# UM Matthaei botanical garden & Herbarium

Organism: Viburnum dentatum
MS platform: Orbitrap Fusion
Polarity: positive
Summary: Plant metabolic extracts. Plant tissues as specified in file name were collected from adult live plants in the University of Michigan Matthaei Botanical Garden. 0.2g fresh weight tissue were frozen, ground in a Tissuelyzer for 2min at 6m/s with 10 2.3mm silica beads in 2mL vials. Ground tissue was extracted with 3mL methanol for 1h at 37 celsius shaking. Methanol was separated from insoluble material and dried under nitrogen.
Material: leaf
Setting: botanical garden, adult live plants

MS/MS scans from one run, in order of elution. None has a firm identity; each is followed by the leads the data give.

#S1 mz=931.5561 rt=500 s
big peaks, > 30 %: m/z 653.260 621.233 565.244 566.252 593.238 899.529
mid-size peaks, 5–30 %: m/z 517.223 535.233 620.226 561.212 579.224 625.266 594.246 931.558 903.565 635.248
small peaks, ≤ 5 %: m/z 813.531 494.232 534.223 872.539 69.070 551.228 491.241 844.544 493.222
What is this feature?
Tentative composition C56H75N4O8+. Confidence 0.54.
Possible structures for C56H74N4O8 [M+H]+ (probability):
- 0.16 C=CC1=C(C)C2=NC1=CC1=NC(=C(CC)C1=CO)C=C1N=C3C(=C1C)C(=O)OC(OC)(C(=O)OC)C3=C1NC(=C2)C(C)C1CCC(=O)OCC=C(C)CCCC(C)CCCC(C)CCCC(C)C
- 0.13 C=CC1=C(C)C2=NC1=CC1=NC(=C(CC)C1=CO)C=C1N=C(C(C(=O)OC)=C1C)C(C(=O)C(=O)OC)=C1NC(=C2)C(C)C1CCC(=O)OCC=C(C)CCCC(C)CCCC(C)CCCC(C)C
- 0.71 not listed
Fragment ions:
- m/z 931.558 C56H75N4O8+ (precursor)
- m/z 903.565 C55H75N4O7+ (loss of CO)
- m/z 653.260 C36H37N4O8+
- m/z 635.248 C36H35N4O7+
- m/z 625.266 C35H37N4O7+
- m/z 621.233 C35H33N4O7+
- m/z 620.226 C35H32N4O7+•
- m/z 593.238 C34H33N4O6+
- m/z 579.224 C33H31N4O6+
- m/z 566.252 C30H36N3O8+
- m/z 565.244 C33H33N4O5+
- m/z 561.212 C33H29N4O5+

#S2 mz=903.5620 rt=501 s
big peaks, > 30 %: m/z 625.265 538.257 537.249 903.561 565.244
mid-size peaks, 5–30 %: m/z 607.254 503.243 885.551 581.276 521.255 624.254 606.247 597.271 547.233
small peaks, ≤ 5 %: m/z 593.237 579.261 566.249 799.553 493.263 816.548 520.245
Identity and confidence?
Tentatively C=Cc1c(C)c2cc3nc(c4c5nc(cc6[nH]c(cc1[nH]2)c(C)c6CC)C(C)=C5C(=O)OC4(O)C(=O)OC)C(CCC(=O)OCC=C(C)CCCC(C)CCCC(C)CCCC(C)C)C3C or a related isomer (C55H74N4O7, [M+H]+). Confidence 0.63.
Possible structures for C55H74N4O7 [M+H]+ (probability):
- 0.63 C=Cc1c(C)c2cc3nc(c4c5nc(cc6[nH]c(cc1[nH]2)c(C)c6CC)C(C)=C5C(=O)OC4(O)C(=O)OC)C(CCC(=O)OCC=C(C)CCCC(C)CCCC(C)CCCC(C)C)C3C
- 0.37 not listed
Fragment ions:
- m/z 903.561 C55H75N4O7+ (precursor)
- m/z 885.551 C55H73N4O6+ (loss of H2O)
- m/z 625.265 C35H37N4O7+
- m/z 607.254 C35H35N4O6+
- m/z 606.247 C35H34N4O6+•
- m/z 597.271 C34H37N4O6+
- m/z 581.276 C34H37N4O5+
- m/z 565.244 C33H33N4O5+
- m/z 547.233 C33H31N4O4+
- m/z 538.257 C29H36N3O7+
- m/z 537.249 C32H33N4O4+

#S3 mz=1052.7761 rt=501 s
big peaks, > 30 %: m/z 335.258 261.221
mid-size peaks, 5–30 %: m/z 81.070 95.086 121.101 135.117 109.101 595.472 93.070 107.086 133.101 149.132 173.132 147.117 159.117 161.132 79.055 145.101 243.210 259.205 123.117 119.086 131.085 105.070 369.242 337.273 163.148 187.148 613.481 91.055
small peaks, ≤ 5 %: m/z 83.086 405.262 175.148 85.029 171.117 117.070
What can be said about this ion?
Fragments with one fitting formula: 173.132 C13H17+, 163.148 C12H19+, 161.132 C12H17+, 159.117 C12H15+, 149.132 C11H17+, 147.117 C11H15+, 145.101 C11H13+, 135.117 C10H15+, 133.101 C10H13+, 131.085 C10H11+, 123.117 C9H15+, 121.101 C9H13+, 119.086 C9H11+, 109.101 C8H13+, 107.086 C8H11+, 105.070 C8H9+, 95.086 C7H11+, 93.070 C7H9+, 91.055 C7H7+, 81.070 C6H9+, 79.055 C6H7+.

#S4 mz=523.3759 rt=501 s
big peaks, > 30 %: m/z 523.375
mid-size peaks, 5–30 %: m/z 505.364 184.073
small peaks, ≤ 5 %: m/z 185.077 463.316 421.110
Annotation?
Ranked ion formulas (unconfirmed): C27H56O7P+ (score 0.29, explains 69%).

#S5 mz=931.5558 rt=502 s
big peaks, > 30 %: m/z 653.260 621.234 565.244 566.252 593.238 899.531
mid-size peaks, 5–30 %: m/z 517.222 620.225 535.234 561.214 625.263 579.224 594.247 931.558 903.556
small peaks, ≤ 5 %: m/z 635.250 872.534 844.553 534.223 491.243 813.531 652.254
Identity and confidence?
Tentative composition C56H75N4O8+. Confidence 0.54.
Possible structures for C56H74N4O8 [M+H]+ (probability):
- 0.16 C=CC1=C(C)C2=NC1=CC1=NC(=C(CC)C1=CO)C=C1N=C3C(=C1C)C(=O)OC(OC)(C(=O)OC)C3=C1NC(=C2)C(C)C1CCC(=O)OCC=C(C)CCCC(C)CCCC(C)CCCC(C)C
- 0.13 C=CC1=C(C)C2=NC1=CC1=NC(=C(CC)C1=CO)C=C1N=C(C(C(=O)OC)=C1C)C(C(=O)C(=O)OC)=C1NC(=C2)C(C)C1CCC(=O)OCC=C(C)CCCC(C)CCCC(C)CCCC(C)C
- 0.71 not listed
Fragment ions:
- m/z 931.558 C56H75N4O8+ (precursor)
- m/z 899.531 C55H71N4O7+ (loss of CH4O)
- m/z 653.260 C36H37N4O8+
- m/z 621.234 C35H33N4O7+
- m/z 593.238 C34H33N4O6+
- m/z 579.224 C33H31N4O6+
- m/z 566.252 C30H36N3O8+
- m/z 565.244 C33H33N4O5+
- m/z 561.214 C33H29N4O5+

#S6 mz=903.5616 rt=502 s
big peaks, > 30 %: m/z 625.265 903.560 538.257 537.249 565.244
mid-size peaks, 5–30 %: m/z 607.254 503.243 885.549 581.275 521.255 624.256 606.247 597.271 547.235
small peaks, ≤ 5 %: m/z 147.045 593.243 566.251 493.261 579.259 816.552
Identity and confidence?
Tentatively C=Cc1c(C)c2cc3nc(c4c5nc(cc6[nH]c(cc1[nH]2)c(C)c6CC)C(C)=C5C(=O)OC4(O)C(=O)OC)C(CCC(=O)OCC=C(C)CCCC(C)CCCC(C)CCCC(C)C)C3C or a related isomer (C55H74N4O7, [M+H]+). Confidence 0.63.
Possible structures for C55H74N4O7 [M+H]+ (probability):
- 0.63 C=Cc1c(C)c2cc3nc(c4c5nc(cc6[nH]c(cc1[nH]2)c(C)c6CC)C(C)=C5C(=O)OC4(O)C(=O)OC)C(CCC(=O)OCC=C(C)CCCC(C)CCCC(C)CCCC(C)C)C3C
- 0.37 not listed
Fragment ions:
- m/z 903.560 C55H75N4O7+ (precursor)
- m/z 625.265 C35H37N4O7+
- m/z 607.254 C35H35N4O6+
- m/z 597.271 C34H37N4O6+
- m/z 581.275 C34H37N4O5+
- m/z 565.244 C33H33N4O5+
- m/z 547.235 C33H31N4O4+
- m/z 538.257 C29H36N3O7+
- m/z 537.249 C32H33N4O4+
- m/z 147.045 C9H7O2+

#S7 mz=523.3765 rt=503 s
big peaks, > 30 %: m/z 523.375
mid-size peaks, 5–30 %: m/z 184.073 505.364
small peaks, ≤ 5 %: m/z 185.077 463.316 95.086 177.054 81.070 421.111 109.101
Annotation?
Ranked ion formulas (unconfirmed): C27H56O7P+ (score 0.35, explains 76%).

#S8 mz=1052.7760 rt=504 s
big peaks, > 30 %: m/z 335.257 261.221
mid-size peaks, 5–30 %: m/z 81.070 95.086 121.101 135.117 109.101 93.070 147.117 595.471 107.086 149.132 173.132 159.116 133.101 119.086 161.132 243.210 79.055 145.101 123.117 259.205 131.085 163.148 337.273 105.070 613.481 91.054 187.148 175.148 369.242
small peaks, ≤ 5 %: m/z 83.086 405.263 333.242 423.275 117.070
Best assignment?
Fragments with one fitting formula: 173.132 C13H17+, 161.132 C12H17+, 159.116 C12H15+, 149.132 C11H17+, 147.117 C11H15+, 145.101 C11H13+, 135.117 C10H15+, 133.101 C10H13+, 131.085 C10H11+, 123.117 C9H15+, 121.101 C9H13+, 119.086 C9H11+, 109.101 C8H13+, 107.086 C8H11+, 105.070 C8H9+, 95.086 C7H11+, 93.070 C7H9+, 91.054 C7H7+, 81.070 C6H9+, 79.055 C6H7+.
